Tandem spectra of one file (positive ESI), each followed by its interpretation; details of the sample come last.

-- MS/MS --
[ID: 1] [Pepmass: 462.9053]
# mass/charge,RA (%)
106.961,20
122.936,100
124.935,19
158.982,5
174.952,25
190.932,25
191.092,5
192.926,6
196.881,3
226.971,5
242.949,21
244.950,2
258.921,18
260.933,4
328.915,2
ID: Likely inorganic or metal-containing ion. Confidence 0.80. Retention 1.2 min.

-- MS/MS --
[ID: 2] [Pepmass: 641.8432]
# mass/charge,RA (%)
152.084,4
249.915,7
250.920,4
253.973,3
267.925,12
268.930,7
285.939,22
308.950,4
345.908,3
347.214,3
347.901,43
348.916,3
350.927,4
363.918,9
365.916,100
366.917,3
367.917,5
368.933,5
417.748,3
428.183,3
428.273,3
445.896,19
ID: Likely inorganic or metal-containing ion. Confidence 0.80. Retention 4.2 min.

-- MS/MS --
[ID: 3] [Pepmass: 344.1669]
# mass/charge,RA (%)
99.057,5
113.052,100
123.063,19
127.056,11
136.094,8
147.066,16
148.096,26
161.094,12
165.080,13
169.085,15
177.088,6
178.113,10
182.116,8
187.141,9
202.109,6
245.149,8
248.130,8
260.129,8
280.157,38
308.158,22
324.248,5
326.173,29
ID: Low-mass fragments fit 148.096 C6H14NO3+, 99.057 C4H7N2O+. Retention 4.2 min.

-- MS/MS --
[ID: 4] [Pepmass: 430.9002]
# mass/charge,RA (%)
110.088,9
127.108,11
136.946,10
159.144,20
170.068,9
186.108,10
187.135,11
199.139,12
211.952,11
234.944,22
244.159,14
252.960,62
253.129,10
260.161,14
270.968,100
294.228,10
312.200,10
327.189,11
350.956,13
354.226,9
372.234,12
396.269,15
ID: Likely inorganic or metal-containing ion. This scan alone may not settle the call. Confidence 0.55. Retention 5.0 min.

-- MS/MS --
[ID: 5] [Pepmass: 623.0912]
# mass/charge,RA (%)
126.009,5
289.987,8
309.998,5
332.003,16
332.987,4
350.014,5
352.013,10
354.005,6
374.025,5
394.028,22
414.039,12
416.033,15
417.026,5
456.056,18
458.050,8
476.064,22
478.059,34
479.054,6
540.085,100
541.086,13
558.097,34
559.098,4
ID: Ranked ion formulas (unconfirmed): C26H23O18+ (97% of fragment height). Retention 11.1 min.

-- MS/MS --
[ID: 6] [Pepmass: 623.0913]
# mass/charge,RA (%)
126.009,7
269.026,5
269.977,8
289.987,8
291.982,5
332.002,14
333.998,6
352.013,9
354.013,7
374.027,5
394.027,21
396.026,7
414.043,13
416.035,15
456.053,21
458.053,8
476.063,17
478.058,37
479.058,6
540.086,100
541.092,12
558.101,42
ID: Ranked ion formulas (unconfirmed): C26H23O18+ (97% of fragment height). Retention 11.7 min.

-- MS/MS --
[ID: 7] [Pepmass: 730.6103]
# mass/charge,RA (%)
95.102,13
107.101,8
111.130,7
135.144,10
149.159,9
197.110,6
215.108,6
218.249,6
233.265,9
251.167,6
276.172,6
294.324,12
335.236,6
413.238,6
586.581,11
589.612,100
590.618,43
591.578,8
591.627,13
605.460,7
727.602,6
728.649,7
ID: Ranked ion formulas (unconfirmed): C42H85NO6P+ (53% of fragment height). Retention 12.2 min.

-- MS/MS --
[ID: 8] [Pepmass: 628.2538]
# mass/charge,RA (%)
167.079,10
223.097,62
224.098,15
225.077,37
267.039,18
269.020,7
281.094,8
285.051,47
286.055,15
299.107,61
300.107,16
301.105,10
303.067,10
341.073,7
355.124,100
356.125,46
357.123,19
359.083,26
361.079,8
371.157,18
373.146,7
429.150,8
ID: Likely siloxane background ion. This scan alone may not settle the call. Confidence 0.79. Retention 12.4 min.

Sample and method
Source given for the study: Colostethus panamansis
Instrument: maXis
Setting: dorsal skin
Medium: R2A broth
Extract: ethyl acetate
Study: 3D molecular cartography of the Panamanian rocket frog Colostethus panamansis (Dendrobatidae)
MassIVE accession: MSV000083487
